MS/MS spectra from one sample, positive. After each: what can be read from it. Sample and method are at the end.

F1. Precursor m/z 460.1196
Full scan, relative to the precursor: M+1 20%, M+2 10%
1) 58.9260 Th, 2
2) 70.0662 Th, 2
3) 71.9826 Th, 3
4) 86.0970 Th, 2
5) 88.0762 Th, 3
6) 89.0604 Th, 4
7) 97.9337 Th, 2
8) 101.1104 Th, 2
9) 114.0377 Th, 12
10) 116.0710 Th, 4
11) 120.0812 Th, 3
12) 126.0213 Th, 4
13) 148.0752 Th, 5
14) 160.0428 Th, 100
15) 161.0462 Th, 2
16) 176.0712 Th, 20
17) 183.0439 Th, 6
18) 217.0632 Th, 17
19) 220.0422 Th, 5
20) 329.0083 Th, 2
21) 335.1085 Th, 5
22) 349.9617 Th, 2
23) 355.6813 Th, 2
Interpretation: Ion C18H26N3O7S2+, likely [M+H]+ of C18H25N3O7S2; structure open. Retention time: 532 s. Collision energy 30.
Possible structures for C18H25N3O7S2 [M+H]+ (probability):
- CC1(C)SC(C(NC(=O)Cc2ccccc2)C(=O)NCCS(=O)(=O)O)NC1C(=O)O (in silico), p=20%
- none of these, p=80%
Fragment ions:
- 176.0712: C10H10NO2+
- 160.0428: C6H10NO2S+
- 148.0752: C9H10NO+
- 116.0710: C5H10NO2+
- 114.0377: C5H8NS+

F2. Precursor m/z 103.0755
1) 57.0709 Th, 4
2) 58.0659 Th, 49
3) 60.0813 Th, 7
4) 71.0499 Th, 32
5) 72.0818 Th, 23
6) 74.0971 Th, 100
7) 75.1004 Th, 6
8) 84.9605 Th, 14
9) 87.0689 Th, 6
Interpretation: Ion formula probably C5H11O2+. Retention time: 533 s. Collision energy 30.

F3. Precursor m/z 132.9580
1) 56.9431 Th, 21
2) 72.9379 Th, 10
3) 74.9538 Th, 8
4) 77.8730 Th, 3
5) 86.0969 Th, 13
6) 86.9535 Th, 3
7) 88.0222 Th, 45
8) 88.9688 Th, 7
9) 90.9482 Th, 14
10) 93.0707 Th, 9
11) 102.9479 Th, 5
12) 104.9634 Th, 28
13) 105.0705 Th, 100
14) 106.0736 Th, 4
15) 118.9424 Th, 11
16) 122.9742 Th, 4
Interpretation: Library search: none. No formula scored well. The spectrum may be mixed. Retention time: 533 s. Collision energy 30.

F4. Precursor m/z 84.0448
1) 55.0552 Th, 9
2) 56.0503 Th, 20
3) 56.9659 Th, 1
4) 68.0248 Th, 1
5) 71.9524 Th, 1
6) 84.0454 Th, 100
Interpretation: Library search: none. No formula scored well. Precursor loses CO to 56.0503. Fragments with one fitting formula: 56.0503 C3H6N+. Retention time: 534 s. Collision energy 30.

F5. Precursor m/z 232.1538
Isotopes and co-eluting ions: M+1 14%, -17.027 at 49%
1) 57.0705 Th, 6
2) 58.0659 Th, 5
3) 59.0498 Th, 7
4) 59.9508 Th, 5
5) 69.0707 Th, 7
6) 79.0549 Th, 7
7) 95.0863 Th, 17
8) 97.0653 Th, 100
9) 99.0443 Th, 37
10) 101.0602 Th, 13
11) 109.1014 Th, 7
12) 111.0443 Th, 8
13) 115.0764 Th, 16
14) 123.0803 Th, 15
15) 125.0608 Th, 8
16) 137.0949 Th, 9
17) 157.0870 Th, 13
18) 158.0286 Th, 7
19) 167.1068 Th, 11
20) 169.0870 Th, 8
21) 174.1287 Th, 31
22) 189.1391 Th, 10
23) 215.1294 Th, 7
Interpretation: Ion C11H22NO4+, likely [M+NH4]+ of C11H18O4; structure open. Retention time: 534 s. Collision energy 30.
Fragment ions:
- 215.1294: C11H19O4+
- 169.0870: C9H13O3+
- 167.1068: C10H15O2+
- 157.0870: C8H13O3+
- 125.0608: C7H9O2+
- 123.0803: C8H11O+
- 115.0764: C6H11O2+
- 111.0443: C6H7O2+
- 109.1014: C8H13+
- 101.0602: C5H9O2+
- 99.0443: C5H7O2+
- 97.0653: C6H9O+
- 95.0863: C7H11+
- 79.0549: C6H7+
- 69.0707: C5H9+
- 59.0498: C3H7O+
- 57.0705: C4H9+

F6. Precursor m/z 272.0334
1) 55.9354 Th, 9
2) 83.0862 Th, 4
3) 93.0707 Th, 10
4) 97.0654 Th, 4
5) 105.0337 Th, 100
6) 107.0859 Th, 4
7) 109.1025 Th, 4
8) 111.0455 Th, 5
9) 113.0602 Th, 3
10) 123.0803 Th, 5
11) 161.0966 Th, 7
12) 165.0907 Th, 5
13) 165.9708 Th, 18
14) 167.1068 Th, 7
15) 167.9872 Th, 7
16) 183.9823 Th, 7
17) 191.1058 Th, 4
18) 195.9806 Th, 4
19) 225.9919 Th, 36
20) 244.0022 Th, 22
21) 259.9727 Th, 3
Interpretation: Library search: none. Ranked ion formulas (unconfirmed): C9H10N3O5S+, score 0.09. Precursor loses C2H6O to 225.9919. Fragments with one fitting formula: 93.0707 C7H9+. Retention time: 535 s. Collision energy 30.

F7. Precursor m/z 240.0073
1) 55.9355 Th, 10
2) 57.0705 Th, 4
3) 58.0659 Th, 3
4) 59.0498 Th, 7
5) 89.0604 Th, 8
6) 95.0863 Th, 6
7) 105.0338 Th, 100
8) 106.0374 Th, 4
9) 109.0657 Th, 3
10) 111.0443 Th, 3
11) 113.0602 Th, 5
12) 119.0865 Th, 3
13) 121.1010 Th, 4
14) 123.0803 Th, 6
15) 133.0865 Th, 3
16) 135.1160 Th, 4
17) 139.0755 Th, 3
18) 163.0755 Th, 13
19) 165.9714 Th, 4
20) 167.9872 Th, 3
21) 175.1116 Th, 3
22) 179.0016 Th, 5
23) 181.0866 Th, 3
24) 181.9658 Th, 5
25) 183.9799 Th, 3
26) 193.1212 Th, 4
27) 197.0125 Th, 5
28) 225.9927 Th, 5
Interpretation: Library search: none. Ranked ion formulas (unconfirmed): C8H6N3O4S+, score 0.09. Retention time: 535 s. Collision energy 30.

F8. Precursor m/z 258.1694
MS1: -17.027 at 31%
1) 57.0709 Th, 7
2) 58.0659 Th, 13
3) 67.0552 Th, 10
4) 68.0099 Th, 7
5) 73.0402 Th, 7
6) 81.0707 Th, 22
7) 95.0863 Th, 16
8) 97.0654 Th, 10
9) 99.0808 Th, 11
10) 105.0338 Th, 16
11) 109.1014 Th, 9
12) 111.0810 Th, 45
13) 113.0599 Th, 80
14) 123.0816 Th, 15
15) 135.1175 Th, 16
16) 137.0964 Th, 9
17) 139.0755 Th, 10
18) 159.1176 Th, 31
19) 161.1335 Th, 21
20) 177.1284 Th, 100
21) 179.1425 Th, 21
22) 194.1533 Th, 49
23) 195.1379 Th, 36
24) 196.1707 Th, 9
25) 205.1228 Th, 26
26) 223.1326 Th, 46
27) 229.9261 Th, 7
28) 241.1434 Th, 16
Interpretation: Ion C13H24NO4+, likely [M+NH4]+ of C13H20O4; structure open. Retention time: 537 s. Collision energy 30.
Fragment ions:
- 241.1434: C13H21O4+
- 205.1228: C13H17O2+
- 196.1707: C12H22NO+
- 195.1379: C12H19O2+
- 177.1284: C12H17O+
- 161.1335: C12H17+
- 159.1176: C12H15+
- 139.0755: C8H11O2+
- 137.0964: C9H13O+
- 135.1175: C10H15+
- 123.0816: C8H11O+
- 113.0599: C6H9O2+
- 111.0810: C7H11O+
- 109.1014: C8H13+
- 105.0338: C7H5O+
- 99.0808: C6H11O+
- 97.0654: C6H9O+
- 95.0863: C7H11+
- 81.0707: C6H9+
- 67.0552: C5H7+
- 57.0709: C4H9+

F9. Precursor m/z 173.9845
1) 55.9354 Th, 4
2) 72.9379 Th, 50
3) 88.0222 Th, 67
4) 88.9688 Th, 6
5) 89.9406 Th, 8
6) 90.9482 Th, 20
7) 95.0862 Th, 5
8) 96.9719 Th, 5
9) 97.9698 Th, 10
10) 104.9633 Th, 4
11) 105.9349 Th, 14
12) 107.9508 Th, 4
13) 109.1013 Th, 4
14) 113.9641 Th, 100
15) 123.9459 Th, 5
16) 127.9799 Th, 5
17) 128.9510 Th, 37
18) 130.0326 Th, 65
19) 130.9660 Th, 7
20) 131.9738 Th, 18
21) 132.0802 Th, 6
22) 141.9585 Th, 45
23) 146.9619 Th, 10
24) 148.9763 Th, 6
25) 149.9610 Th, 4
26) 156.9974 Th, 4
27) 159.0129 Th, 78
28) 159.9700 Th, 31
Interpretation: Reads as inorganic or metal-containing ion. Retention time: 537 s. Collision energy 30.

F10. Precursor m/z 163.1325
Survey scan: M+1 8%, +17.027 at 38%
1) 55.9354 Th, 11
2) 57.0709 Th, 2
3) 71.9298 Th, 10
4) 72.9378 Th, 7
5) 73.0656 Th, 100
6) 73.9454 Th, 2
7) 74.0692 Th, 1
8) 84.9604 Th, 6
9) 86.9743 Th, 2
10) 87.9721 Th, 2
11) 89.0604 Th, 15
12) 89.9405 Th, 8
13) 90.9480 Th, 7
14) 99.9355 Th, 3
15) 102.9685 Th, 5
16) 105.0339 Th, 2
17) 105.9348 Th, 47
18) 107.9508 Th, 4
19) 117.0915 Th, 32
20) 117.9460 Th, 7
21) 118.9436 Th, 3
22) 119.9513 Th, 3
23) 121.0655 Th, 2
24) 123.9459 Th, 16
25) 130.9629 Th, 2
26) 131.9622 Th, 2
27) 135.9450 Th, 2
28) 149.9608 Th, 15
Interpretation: [M+H]+ of C8H18O3, probably Diethylene glycol diethyl ether, CCOCCOCCOCC. Class: Organooxygen compounds. Retention time: 538 s. Collision energy 30.
Possible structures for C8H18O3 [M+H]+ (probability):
- Diethylene glycol diethyl ether, CCOCCOCCOCC, p=74%
- 3,3-diethoxybutan-2-ol, CCOC(C)(OCC)C(C)O, p=3%
- none of these, p=23%
Fragment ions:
- 117.0915: C6H13O2+
- 89.0604: C4H9O2+
- 73.0656: C4H9O+

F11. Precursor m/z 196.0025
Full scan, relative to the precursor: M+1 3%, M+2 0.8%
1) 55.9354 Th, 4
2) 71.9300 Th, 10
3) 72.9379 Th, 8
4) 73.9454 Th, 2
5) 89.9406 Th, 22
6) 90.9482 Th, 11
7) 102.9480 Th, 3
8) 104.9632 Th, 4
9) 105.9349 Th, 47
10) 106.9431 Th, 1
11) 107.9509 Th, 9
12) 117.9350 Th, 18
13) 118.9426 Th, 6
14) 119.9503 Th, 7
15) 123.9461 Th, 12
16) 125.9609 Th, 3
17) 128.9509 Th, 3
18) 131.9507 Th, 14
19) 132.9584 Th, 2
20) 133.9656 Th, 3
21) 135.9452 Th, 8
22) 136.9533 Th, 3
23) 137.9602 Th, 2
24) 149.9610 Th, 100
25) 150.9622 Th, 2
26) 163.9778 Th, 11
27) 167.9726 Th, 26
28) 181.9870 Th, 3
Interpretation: Reads as inorganic or metal-containing ion. Retention time: 538 s. Collision energy 30.

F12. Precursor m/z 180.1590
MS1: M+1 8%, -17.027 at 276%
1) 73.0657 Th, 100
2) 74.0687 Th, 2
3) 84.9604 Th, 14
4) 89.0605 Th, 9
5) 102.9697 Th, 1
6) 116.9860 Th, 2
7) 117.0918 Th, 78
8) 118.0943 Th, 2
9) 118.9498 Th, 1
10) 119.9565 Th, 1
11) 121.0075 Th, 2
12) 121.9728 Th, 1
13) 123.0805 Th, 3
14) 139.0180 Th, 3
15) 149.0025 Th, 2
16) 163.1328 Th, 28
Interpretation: [M+NH4]+ of C8H18O3, probably Diethylene glycol diethyl ether, CCOCCOCCOCC. Class: Organooxygen compounds. Retention time: 538 s. Collision energy 30.
Possible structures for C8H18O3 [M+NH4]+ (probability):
- Diethylene glycol diethyl ether, CCOCCOCCOCC, p=75%
- none of these, p=25%
Fragment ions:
- 163.1328: C8H19O3+
- 117.0918: C6H13O2+
- 89.0605: C4H9O2+
- 73.0657: C4H9O+

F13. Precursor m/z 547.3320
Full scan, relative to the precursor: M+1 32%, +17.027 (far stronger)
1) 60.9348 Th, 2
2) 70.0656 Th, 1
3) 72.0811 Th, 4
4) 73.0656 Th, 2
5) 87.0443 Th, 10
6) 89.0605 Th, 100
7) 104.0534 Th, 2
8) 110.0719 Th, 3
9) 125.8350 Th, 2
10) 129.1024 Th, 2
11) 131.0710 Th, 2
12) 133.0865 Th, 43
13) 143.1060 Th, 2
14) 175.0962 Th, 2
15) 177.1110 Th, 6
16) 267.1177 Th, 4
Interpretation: [M+H]+ of C24H50O13, probably dodecaethylene glycol, OCCOCCOCCOCCOCCOCCOCCOCCOCCOCCOCCOCCO. Class: Organooxygen compounds. Retention time: 539 s. Collision energy 30.
Possible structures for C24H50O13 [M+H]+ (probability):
- dodecaethylene glycol, OCCOCCOCCOCCOCCOCCOCCOCCOCCOCCOCCOCCO, p=83%
- none of these, p=17%
Fragment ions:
- 133.0865: C6H13O3+
- 89.0605: C4H9O2+
- 87.0443: C4H7O2+

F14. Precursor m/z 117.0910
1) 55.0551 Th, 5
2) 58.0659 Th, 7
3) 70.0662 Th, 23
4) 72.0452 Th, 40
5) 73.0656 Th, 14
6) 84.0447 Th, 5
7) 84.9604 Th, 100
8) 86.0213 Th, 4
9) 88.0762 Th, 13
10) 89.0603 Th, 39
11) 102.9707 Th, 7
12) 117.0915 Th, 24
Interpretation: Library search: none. No formula scored well. Precursor loses C2H4 to 89.0603. Fragments with one fitting formula: 89.0603 C4H9O2+, 88.0762 C4H10NO+, 73.0656 C4H9O+, 72.0452 C3H6NO+, 58.0659 C3H8N+. Often a marker: 89.0603 (polyethylene glycol unit); isomers are possible. Retention time: 540 s. Collision energy 30.

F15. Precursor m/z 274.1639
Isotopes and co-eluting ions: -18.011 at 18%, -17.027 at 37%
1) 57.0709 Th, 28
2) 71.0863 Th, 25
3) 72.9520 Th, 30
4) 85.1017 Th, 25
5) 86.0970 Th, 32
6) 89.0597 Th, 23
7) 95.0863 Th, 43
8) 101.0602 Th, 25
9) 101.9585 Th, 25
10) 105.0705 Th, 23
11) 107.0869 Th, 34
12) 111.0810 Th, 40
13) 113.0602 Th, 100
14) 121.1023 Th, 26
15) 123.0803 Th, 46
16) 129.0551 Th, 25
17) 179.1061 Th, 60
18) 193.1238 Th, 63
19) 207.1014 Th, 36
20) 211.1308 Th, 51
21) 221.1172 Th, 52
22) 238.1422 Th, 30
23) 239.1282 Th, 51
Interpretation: Ion formula C13H24NO5+; adduct and structure open. This scan alone may not settle the call. Retention time: 540 s. Collision energy 30.
Fragment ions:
- 239.1282: C13H19O4+
- 221.1172: C13H17O3+
- 207.1014: C12H15O3+
- 193.1238: C12H17O2+
- 129.0551: C6H9O3+
- 123.0803: C8H11O+
- 121.1023: C9H13+
- 113.0602: C6H9O2+
- 111.0810: C7H11O+
- 105.0705: C8H9+
- 101.0602: C5H9O2+
- 95.0863: C7H11+
- 89.0597: C4H9O2+
- 85.1017: C6H13+
- 71.0863: C5H11+
- 57.0709: C4H9+

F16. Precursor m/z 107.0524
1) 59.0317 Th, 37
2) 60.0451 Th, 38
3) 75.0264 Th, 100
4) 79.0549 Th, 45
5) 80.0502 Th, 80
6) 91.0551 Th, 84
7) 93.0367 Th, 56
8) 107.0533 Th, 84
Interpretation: Ion C4H11OS+, likely [M+H]+ of C4H10OS; structure open. Retention time: 540 s. Collision energy 30.

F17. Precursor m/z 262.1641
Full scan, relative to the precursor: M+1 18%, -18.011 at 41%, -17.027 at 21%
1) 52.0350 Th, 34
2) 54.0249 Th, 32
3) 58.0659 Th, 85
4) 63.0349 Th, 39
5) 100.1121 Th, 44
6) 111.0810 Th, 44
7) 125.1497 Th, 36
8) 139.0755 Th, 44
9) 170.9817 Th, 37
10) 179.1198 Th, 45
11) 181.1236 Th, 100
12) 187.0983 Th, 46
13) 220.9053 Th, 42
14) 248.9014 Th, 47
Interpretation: Ion formula probably C12H24NO5+. This scan alone may not settle the call. Retention time: 541 s. Collision energy 30.

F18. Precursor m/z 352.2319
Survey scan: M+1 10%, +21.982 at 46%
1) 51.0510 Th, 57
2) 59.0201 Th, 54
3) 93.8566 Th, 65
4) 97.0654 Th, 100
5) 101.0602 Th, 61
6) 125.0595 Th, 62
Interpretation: Ion formula probably C16H34NO7+. This scan alone may not settle the call. Retention time: 541 s. Collision energy 30.
Fragment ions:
- 125.0595: C7H9O2+
- 101.0602: C5H9O2+
- 97.0654: C6H9O+

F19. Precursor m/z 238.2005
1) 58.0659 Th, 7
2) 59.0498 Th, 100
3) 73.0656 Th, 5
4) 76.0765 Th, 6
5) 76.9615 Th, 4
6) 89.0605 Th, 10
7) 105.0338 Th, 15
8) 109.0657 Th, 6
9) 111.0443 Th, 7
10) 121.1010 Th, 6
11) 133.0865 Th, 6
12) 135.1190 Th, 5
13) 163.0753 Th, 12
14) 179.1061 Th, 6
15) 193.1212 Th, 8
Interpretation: Ion C11H28NO4+, likely [M+NH4]+ of C11H24O4; structure open. Retention time: 541 s. Collision energy 30.
Possible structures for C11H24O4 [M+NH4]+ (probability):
- CCOC(C)OCC(C)OC(C)OCC, p=12%
- none of these, p=88%
Fragment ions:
- 121.1010: C9H13+
- 109.0657: C7H9O+
- 89.0605: C4H9O2+
- 73.0656: C4H9O+
- 59.0498: C3H7O+

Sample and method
Sample origin: Homo sapiens
Instrument: Agilent 6545 QTOF
Material: breast cancer cells
Strain: MDA-MB-231
Genotype: control (empty vector)
Extract: 80% methanol
Sample: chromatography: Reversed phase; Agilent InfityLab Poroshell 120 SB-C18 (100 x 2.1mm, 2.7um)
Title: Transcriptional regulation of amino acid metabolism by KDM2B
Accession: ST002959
